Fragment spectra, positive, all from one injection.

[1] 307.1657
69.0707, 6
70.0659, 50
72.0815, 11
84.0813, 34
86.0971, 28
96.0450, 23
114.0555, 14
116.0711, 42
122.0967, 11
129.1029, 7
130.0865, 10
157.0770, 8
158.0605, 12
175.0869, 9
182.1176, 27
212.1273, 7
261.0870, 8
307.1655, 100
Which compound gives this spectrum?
C16H23N2O4+; most likely C16H22N2O4 as [M+H]+. No structure assigned. A better scan would help confirm this. Confidence 0.81. It comes off at 2.1 min.
Peak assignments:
  69.0707 = C5H9+
  70.0659 = C4H8N+
  72.0815 = C4H10N+
  84.0813 = C5H10N+
  86.0971 = C5H12N+
  96.0450 = C5H6NO+
  114.0555 = C5H8NO2+
  116.0711 = C5H10NO2+
  122.0967 = C8H12N+
  129.1029 = C6H13N2O+
  130.0865 = C6H12NO2+
  157.0770 = C10H9N2+
  158.0605 = C10H8NO+
  175.0869 = C10H11N2O+
  182.1176 = C10H16NO2+
  307.1655 = precursor

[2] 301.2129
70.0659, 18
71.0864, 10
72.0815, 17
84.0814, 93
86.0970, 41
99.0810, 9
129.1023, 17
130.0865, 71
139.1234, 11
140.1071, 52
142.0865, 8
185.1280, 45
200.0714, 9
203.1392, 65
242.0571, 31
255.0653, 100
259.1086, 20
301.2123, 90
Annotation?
C15H29N2O4+; most likely C15H28N2O4 as [M+H]+. No structure assigned. Likely class: Carboxylic acids and derivatives. Confidence 0.74. It comes off at 2.1 min.
Peak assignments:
  70.0659 = C4H8N+
  71.0864 = C5H11+
  72.0815 = C4H10N+
  84.0814 = C5H10N+
  86.0970 = C5H12N+
  99.0810 = C6H11O+
  129.1023 = C6H13N2O+
  130.0865 = C6H12NO2+
  139.1234 = C8H15N2+
  140.1071 = C8H14NO+
  142.0865 = C7H12NO2+
  185.1280 = C9H17N2O2+
  203.1392 = C9H19N2O3+ (loss of C6H10O)
  301.2123 = precursor
Structure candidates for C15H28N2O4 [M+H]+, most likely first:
  9% CCCCCC(=O)NC(CCCCNC(=O)CC)C(=O)O (in silico)
  3% CCCCCC(=O)NCCCCC(NC(=O)CC)C(=O)O (in silico)
  88% not listed

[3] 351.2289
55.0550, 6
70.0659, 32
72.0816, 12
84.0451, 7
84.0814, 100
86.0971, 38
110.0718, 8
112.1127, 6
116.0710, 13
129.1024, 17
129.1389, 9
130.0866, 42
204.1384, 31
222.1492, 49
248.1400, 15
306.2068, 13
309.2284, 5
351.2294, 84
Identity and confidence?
C19H31N2O4+; most likely C19H30N2O4 as [M+H]+. No structure assigned. Confidence 0.74. It comes off at 2.1 min.
Peak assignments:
  55.0550 = C4H7+
  70.0659 = C4H8N+
  72.0816 = C4H10N+
  84.0451 = C4H6NO+
  84.0814 = C5H10N+
  86.0971 = C5H12N+
  112.1127 = C7H14N+
  116.0710 = C5H10NO2+
  129.1024 = C6H13N2O+
  129.1389 = C7H17N2+
  130.0866 = C6H12NO2+
  204.1384 = C13H18NO+
  222.1492 = C13H20NO2+
  306.2068 = C18H28NO3+ (loss of CH3NO)
  351.2294 = precursor

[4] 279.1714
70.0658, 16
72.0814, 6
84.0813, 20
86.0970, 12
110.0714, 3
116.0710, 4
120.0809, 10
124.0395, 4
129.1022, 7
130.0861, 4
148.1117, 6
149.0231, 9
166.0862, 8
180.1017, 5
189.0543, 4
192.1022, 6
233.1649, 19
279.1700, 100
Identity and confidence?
Tentative composition C15H23N2O3+. Confidence 0.57. It comes off at 2.1 min.
Peak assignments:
  70.0658 = C4H8N+
  72.0814 = C4H10N+
  84.0813 = C5H10N+
  86.0970 = C5H12N+
  116.0710 = C5H10NO2+
  120.0809 = C8H10N+
  124.0395 = C6H6NO2+
  129.1022 = C6H13N2O+
  130.0861 = C6H12NO2+
  148.1117 = C10H14N+
  149.0231 = C8H5O3+
  166.0862 = C9H12NO2+
  180.1017 = C10H14NO2+ (loss of C5H9NO)
  192.1022 = C11H14NO2+ (loss of C4H9NO)
  233.1649 = C14H21N2O+ (loss of CH2O2)
  279.1700 = precursor

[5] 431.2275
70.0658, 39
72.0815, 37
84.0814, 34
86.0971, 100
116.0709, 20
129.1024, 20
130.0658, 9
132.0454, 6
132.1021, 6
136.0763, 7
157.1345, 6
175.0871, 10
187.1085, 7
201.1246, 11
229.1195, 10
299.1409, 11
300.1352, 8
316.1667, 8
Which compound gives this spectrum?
Tentative composition C20H32N4NaO5+. This ion alone may not settle the call. Confidence 0.56. It comes off at 2.1 min.
Peak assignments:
  70.0658 = C4H8N+
  72.0815 = C4H10N+
  84.0814 = C5H10N+
  86.0971 = C5H12N+
  116.0709 = C5H10NO2+
  129.1024 = C6H13N2O+
  130.0658 = C9H8N+
  132.0454 = C8H6NO+
  132.1021 = C6H14NO2+
  136.0763 = C8H10NO+
  157.1345 = C8H17N2O+
  175.0871 = C10H11N2O+
  187.1085 = C8H15N2O3+
  299.1409 = C17H19N2O3+
  316.1667 = C17H22N3O3+

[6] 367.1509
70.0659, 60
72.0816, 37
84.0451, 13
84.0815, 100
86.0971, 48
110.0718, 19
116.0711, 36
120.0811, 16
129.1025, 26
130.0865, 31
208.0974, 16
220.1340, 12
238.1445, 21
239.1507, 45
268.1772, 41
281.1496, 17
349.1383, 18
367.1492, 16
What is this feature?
Fragments with one fitting formula: 130.0865 C6H12NO2+, 129.1025 C6H13N2O+, 120.0811 C8H10N+, 116.0711 C5H10NO2+, 86.0971 C5H12N+, 84.0815 C5H10N+, 84.0451 C4H6NO+, 72.0816 C4H10N+, 70.0659 C4H8N+. Possible markers: 120.0811 (phenylalanine immonium), 86.0971 (leucine or isoleucine immonium), 84.0815 (lysine or pipecolate immonium). Tentative formulas, best first: C17H23N2O7+ 0.25. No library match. It comes off at 2.1 min.

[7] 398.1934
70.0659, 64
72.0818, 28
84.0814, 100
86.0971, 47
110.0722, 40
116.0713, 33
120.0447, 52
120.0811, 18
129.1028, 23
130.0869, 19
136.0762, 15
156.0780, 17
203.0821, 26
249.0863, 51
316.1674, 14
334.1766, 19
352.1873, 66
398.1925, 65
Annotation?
Tentative composition C18H28N3O7+. Confidence 0.72. It comes off at 2.2 min.
Peak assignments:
  70.0659 = C4H8N+
  72.0818 = C4H10N+
  84.0814 = C5H10N+
  86.0971 = C5H12N+
  110.0722 = C5H8N3+
  116.0713 = C5H10NO2+
  120.0447 = C7H6NO+
  120.0811 = C8H10N+
  129.1028 = C6H13N2O+
  130.0869 = C6H12NO2+
  136.0762 = C8H10NO+
  156.0780 = C6H10N3O2+
  203.0821 = C11H11N2O2+
  316.1674 = C17H22N3O3+ (loss of CH6O4)
  334.1766 = C17H24N3O4+ (loss of CH2O2 + H2O)
  352.1873 = C17H26N3O5+ (loss of CH2O2)
  398.1925 = precursor

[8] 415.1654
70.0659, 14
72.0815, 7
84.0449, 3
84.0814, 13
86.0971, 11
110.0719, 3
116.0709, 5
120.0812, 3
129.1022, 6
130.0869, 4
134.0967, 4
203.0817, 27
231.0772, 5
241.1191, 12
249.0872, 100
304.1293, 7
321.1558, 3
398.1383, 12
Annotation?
Mass differences fit NH3 to 398.1383. Tentative formulas, best first: C25H23N2O4+ 0.61; C17H27N4O6S+ 0.39. Under C25H23N2O4+: fragment formulas: 398.1383 C25H20NO4+, 249.0872 C12H13N2O4+, 231.0772 C12H11N2O3+, 203.0817 C11H11N2O2+, 129.1022 C6H13N2O+, 116.0709 C5H10NO2+, 86.0971 C5H12N+, 84.0814 C5H10N+, 72.0815 C4H10N+, 70.0659 C4H8N+. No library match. It comes off at 2.2 min.

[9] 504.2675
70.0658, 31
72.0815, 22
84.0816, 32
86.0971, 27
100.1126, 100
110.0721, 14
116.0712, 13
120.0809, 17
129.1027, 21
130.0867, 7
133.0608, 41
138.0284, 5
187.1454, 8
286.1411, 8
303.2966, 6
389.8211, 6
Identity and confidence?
Fragments with one fitting formula: 130.0867 C6H12NO2+, 129.1027 C6H13N2O+, 120.0809 C8H10N+, 116.0712 C5H10NO2+, 100.1126 C6H14N+, 86.0971 C5H12N+, 84.0816 C5H10N+, 72.0815 C4H10N+, 70.0658 C4H8N+. Possible markers: 120.0809 (phenylalanine immonium), 86.0971 (leucine or isoleucine immonium), 84.0816 (lysine or pipecolate immonium). Formula: undetermined. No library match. It comes off at 2.2 min.

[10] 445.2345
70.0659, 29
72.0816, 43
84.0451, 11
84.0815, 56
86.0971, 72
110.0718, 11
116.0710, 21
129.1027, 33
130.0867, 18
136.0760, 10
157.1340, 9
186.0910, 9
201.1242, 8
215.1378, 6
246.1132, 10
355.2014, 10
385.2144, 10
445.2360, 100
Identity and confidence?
Mass differences fit C2H4O2 to 385.2144. Fragments with one fitting formula: 157.1340 C8H17N2O+, 136.0760 C8H10NO+, 130.0867 C6H12NO2+, 129.1027 C6H13N2O+, 116.0710 C5H10NO2+, 86.0971 C5H12N+, 84.0815 C5H10N+, 84.0451 C4H6NO+, 72.0816 C4H10N+, 70.0659 C4H8N+. Possible markers: 86.0971 (leucine or isoleucine immonium), 84.0815 (lysine or pipecolate immonium), 70.0659 (proline immonium). Tentative formulas, best first: C24H33N2O6+ 0.20. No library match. It comes off at 2.2 min.

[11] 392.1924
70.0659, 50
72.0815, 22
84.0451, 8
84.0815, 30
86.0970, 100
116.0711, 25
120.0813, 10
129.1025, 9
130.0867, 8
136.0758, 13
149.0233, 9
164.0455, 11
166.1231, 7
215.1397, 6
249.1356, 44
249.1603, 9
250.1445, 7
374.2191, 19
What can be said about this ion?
Fragments with one fitting formula: 166.1231 C10H16NO+, 130.0867 C6H12NO2+, 129.1025 C6H13N2O+, 120.0813 C8H10N+, 116.0711 C5H10NO2+, 86.0970 C5H12N+, 84.0815 C5H10N+, 84.0451 C4H6NO+, 72.0815 C4H10N+, 70.0659 C4H8N+. Possible markers: 86.0970 (leucine or isoleucine immonium), 84.0815 (lysine or pipecolate immonium), 70.0659 (proline immonium). Tentative formulas, best first: C18H26N5O5+ 0.08. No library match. It comes off at 2.2 min.

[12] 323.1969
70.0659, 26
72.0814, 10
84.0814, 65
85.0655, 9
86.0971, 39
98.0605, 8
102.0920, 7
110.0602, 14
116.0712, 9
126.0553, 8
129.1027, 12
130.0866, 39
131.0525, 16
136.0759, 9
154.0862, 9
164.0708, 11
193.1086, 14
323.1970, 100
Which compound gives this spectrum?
Tentative formulas, best first: C17H27N2O4+ 0.53. Under C17H27N2O4+: assigned ions: 164.0708 C9H10NO2+, 154.0862 C8H12NO2+, 136.0759 C8H10NO+, 130.0866 C6H12NO2+, 129.1027 C6H13N2O+, 126.0553 C6H8NO2+, 116.0712 C5H10NO2+, 110.0602 C6H8NO+, 102.0920 C5H12NO+, 98.0605 C5H8NO+, 86.0971 C5H12N+, 85.0655 C5H9O+, 84.0814 C5H10N+, 72.0814 C4H10N+, 70.0659 C4H8N+. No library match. It comes off at 2.2 min.

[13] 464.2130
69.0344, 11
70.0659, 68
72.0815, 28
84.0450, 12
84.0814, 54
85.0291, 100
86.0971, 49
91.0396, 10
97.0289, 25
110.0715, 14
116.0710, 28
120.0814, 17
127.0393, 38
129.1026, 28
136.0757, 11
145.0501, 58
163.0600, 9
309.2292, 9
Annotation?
Tentative composition C20H34NO11+. Confidence 0.81. It comes off at 2.2 min.
Peak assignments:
  69.0344 = C4H5O+
  85.0291 = C4H5O2+
  91.0396 = C3H7O3+
  97.0289 = C5H5O2+
  127.0393 = C6H7O3+
  145.0501 = C6H9O4+
  163.0600 = C6H11O5+

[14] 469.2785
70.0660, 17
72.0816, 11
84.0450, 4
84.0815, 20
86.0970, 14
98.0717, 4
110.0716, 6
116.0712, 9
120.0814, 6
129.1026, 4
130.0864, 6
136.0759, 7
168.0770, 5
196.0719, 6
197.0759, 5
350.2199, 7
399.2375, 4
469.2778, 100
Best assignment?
Fragments with one fitting formula: 168.0770 C7H10N3O2+, 136.0759 C8H10NO+, 129.1026 C6H13N2O+, 120.0814 C8H10N+, 116.0712 C5H10NO2+, 110.0716 C5H8N3+, 98.0717 C4H8N3+, 86.0970 C5H12N+, 84.0815 C5H10N+, 84.0450 C4H6NO+, 72.0816 C4H10N+, 70.0660 C4H8N+. Possible markers: 136.0759 (tyrosine immonium), 120.0814 (phenylalanine immonium), 110.0716 (histidine immonium). Formula: undetermined. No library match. It comes off at 2.2 min.

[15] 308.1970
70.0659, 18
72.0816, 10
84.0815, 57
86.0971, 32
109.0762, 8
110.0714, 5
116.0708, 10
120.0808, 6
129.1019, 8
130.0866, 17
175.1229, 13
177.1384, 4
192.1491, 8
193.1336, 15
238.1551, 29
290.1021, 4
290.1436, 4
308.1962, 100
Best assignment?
Tentative composition C16H26N3O3+. This spectrum alone may not be enough to confirm it. Confidence 0.71. It comes off at 2.3 min.
Peak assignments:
  70.0659 = C4H8N+
  72.0816 = C4H10N+
  84.0815 = C5H10N+
  86.0971 = C5H12N+
  109.0762 = C6H9N2+
  110.0714 = C5H8N3+
  116.0708 = C5H10NO2+
  120.0808 = C8H10N+
  129.1019 = C6H13N2O+
  130.0866 = C6H12NO2+
  175.1229 = C11H15N2+
  177.1384 = C11H17N2+
  192.1491 = C11H18N3+
  193.1336 = C11H17N2O+
  238.1551 = C12H20N3O2+ (loss of C4H6O)
  308.1962 = precursor

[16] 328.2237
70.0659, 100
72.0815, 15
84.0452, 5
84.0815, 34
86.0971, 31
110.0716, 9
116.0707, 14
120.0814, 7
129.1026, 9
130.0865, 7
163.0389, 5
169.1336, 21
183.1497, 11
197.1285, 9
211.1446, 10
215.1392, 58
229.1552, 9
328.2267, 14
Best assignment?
[M+H]+ of C16H29N3O4; a weak lead is CCC(C)C(NC(=O)C1CCCN1C(=O)C(N)C(C)C)C(=O)O or something close to it. Confidence 0.52. It comes off at 2.3 min.
Peak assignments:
  70.0659 = C4H8N+
  72.0815 = C4H10N+
  84.0452 = C4H6NO+
  84.0815 = C5H10N+
  86.0971 = C5H12N+
  110.0716 = C5H8N3+
  116.0707 = C5H10NO2+
  120.0814 = C8H10N+
  129.1026 = C6H13N2O+
  130.0865 = C6H12NO2+
  163.0389 = C9H7O3+
  169.1336 = C9H17N2O+
  183.1497 = C10H19N2O+
  197.1285 = C10H17N2O2+
  211.1446 = C11H19N2O2+
  215.1392 = C10H19N2O3+
  229.1552 = C11H21N2O3+ (loss of C5H9NO)
  328.2267 = precursor
Structure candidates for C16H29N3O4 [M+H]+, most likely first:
  28% Ile-Pro-Val, CCC(C)C(N)C(=O)N1CCCC1C(=O)NC(C(=O)O)C(C)C
  10% Leu-Pro-Val, CC(C)CC(N)C(=O)N1CCCC1C(=O)NC(C(=O)O)C(C)C
  3% CCC(C)C(NC(=O)C1CCCN1C(=O)C(N)C(C)C)C(=O)O
  59% not listed

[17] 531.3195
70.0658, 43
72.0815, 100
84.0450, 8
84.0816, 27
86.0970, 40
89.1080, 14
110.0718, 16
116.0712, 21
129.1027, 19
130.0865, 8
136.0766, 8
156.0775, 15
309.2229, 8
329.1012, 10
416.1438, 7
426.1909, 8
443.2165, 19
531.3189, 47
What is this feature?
Tentative composition C28H43N4O6+. Confidence 0.54. It comes off at 2.3 min.
Peak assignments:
  70.0658 = C4H8N+
  72.0815 = C4H10N+
  84.0450 = C4H6NO+
  84.0816 = C5H10N+
  86.0970 = C5H12N+
  89.1080 = C4H13N2+
  110.0718 = C5H8N3+
  116.0712 = C5H10NO2+
  129.1027 = C6H13N2O+
  130.0865 = C6H12NO2+
  136.0766 = C8H10NO+
  156.0775 = C6H10N3O2+
  309.2229 = C22H29O+
  531.3189 = precursor

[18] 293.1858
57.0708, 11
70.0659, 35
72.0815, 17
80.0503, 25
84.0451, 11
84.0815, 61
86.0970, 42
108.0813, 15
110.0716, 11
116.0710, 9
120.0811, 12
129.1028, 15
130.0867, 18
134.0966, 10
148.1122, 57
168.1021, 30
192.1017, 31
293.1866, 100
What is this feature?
Tentative composition C16H25N2O3+. Confidence 0.55. It comes off at 2.3 min.
Peak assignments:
  57.0708 = C4H9+
  70.0659 = C4H8N+
  72.0815 = C4H10N+
  80.0503 = C5H6N+
  84.0451 = C4H6NO+
  84.0815 = C5H10N+
  86.0970 = C5H12N+
  108.0813 = C7H10N+
  116.0710 = C5H10NO2+
  120.0811 = C8H10N+
  129.1028 = C6H13N2O+
  130.0867 = C6H12NO2+
  134.0966 = C9H12N+
  148.1122 = C10H14N+
  168.1021 = C9H14NO2+
  192.1017 = C11H14NO2+
  293.1866 = precursor

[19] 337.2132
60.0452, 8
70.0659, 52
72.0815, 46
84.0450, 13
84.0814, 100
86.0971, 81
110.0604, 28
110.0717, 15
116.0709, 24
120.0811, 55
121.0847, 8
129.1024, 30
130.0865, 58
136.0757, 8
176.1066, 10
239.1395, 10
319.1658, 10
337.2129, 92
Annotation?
Tentative composition C18H29N2O4+. Confidence 0.55. It comes off at 2.3 min.
Peak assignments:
  60.0452 = C2H6NO+
  70.0659 = C4H8N+
  72.0815 = C4H10N+
  84.0450 = C4H6NO+
  84.0814 = C5H10N+
  86.0971 = C5H12N+
  110.0604 = C6H8NO+
  116.0709 = C5H10NO2+
  120.0811 = C8H10N+
  129.1024 = C6H13N2O+
  130.0865 = C6H12NO2+
  136.0757 = C8H10NO+
  176.1066 = C11H14NO+
  239.1395 = C12H19N2O3+ (loss of C6H10O)
  337.2129 = precursor

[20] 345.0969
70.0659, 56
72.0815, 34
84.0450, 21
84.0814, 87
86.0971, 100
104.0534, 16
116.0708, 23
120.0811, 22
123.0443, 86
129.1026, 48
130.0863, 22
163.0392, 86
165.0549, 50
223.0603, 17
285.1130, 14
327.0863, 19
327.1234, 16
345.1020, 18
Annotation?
Mass differences fit H2O to 327.0863. Fragments with one fitting formula: 129.1026 C6H13N2O+, 123.0443 C7H7O2+, 120.0811 C8H10N+, 116.0708 C5H10NO2+, 86.0971 C5H12N+, 84.0814 C5H10N+, 84.0450 C4H6NO+, 72.0815 C4H10N+, 70.0659 C4H8N+. Possible markers: 120.0811 (phenylalanine immonium), 86.0971 (leucine or isoleucine immonium), 84.0814 (lysine or pipecolate immonium). Formula: undetermined. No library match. It comes off at 2.3 min.

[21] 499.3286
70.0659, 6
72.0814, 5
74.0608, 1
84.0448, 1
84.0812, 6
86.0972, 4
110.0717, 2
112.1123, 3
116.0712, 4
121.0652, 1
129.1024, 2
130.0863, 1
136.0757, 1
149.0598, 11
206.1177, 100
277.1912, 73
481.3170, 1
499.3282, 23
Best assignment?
[M+H]+ of C28H42N4O4; a weak lead is O=C(CCc1ccccc1O)NCCCNCCCCNCCCNC(=O)CCc1ccccc1O or something close to it. Confidence 0.51. It comes off at 2.3 min.
Peak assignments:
  70.0659 = C4H8N+
  72.0814 = C4H10N+
  84.0812 = C5H10N+
  86.0972 = C5H12N+
  149.0598 = C9H9O2+
  206.1177 = C12H16NO2+
  277.1912 = C16H25N2O2+
  499.3282 = precursor
Structure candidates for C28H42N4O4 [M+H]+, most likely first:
  41% O=C(CCc1ccccc1O)NCCCNCCCCNCCCNC(=O)CCc1ccccc1O
  27% O=C(CCc1ccc(O)cc1)NCCCNCCCCNCCCNC(=O)CCc1ccc(O)cc1
  32% not listed

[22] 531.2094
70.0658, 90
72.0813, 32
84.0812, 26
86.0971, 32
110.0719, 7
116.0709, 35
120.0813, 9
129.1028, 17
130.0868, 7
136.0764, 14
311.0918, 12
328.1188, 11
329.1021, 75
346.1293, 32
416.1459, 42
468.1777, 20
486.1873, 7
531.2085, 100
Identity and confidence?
Fragments with one fitting formula: 136.0764 C8H10NO+, 130.0868 C6H12NO2+, 129.1028 C6H13N2O+, 120.0813 C8H10N+, 116.0709 C5H10NO2+, 86.0971 C5H12N+, 84.0812 C5H10N+, 72.0813 C4H10N+, 70.0658 C4H8N+. Possible markers: 136.0764 (tyrosine immonium), 86.0971 (leucine or isoleucine immonium), 84.0812 (lysine or pipecolate immonium). Formula: undetermined. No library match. It comes off at 2.3 min.

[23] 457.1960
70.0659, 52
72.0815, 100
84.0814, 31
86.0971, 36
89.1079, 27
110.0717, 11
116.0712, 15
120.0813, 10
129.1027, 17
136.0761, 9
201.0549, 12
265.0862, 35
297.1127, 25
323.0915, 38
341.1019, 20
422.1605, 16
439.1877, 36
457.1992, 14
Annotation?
Mass differences fit H2O to 439.1877, H2O + NH3 to 422.1605. Tentative formulas, best first: C24H29N2O7+ 0.52. Top candidate: [M+H]+ of C24H28N2O7. Under C24H29N2O7+: assigned ions: 439.1877 C24H27N2O6+, 422.1605 C24H24NO6+, 341.1019 C19H17O6+, 323.0915 C19H15O5+, 297.1127 C18H17O4+, 265.0862 C17H13O3+, 201.0549 C12H9O3+, 136.0761 C8H10NO+, 129.1027 C6H13N2O+, 120.0813 C8H10N+, 116.0712 C5H10NO2+, 89.1079 C4H13N2+, 86.0971 C5H12N+, 84.0814 C5H10N+, 72.0815 C4H10N+, 70.0659 C4H8N+. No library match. It comes off at 2.3 min.

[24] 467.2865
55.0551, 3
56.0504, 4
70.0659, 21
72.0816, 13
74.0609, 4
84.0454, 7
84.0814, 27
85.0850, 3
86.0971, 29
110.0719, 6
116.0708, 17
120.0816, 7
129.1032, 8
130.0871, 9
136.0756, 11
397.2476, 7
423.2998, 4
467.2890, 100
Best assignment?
Fragments with one fitting formula: 130.0871 C6H12NO2+, 129.1032 C6H13N2O+, 120.0816 C8H10N+, 116.0708 C5H10NO2+, 86.0971 C5H12N+, 84.0814 C5H10N+, 84.0454 C4H6NO+, 74.0609 C3H8NO+, 72.0816 C4H10N+, 70.0659 C4H8N+, 55.0551 C4H7+. Possible markers: 120.0816 (phenylalanine immonium), 86.0971 (leucine or isoleucine immonium), 84.0814 (lysine or pipecolate immonium). Tentative formulas, best first: C23H39N4O6+ 0.42. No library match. It comes off at 2.4 min.

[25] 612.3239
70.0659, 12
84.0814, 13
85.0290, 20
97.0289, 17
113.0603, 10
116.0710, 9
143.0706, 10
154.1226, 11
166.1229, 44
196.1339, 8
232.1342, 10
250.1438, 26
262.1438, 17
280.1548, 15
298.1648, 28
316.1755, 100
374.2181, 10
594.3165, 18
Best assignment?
C27H50NO14+; most likely C27H49NO14 as [M+H]+. No structure assigned. Confidence 0.81. It comes off at 2.4 min.
Peak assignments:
  70.0659 = C4H8N+
  84.0814 = C5H10N+
  85.0290 = C4H5O2+
  97.0289 = C5H5O2+
  113.0603 = C6H9O2+
  116.0710 = C5H10NO2+
  143.0706 = C7H11O3+
  154.1226 = C9H16NO+
  166.1229 = C10H16NO+
  196.1339 = C11H18NO2+
  232.1342 = C14H18NO2+
  250.1438 = C14H20NO3+
  262.1438 = C15H20NO3+
  280.1548 = C15H22NO4+
  298.1648 = C15H24NO5+
  316.1755 = C15H26NO6+
  374.2181 = C18H32NO7+

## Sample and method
Species: Homo sapiens
MS platform: Q Exactive
Run details: material: feces; method: C18 reverse phase, ESI positive, Q Exactive; treatment: anti-inflammatory diet; time: visit T1; clinical group: rheumatoid arthritis; extract: methanol-water (1:1)
Study: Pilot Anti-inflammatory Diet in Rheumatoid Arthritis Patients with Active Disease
Keywords: rheumatoid arthritis, diet
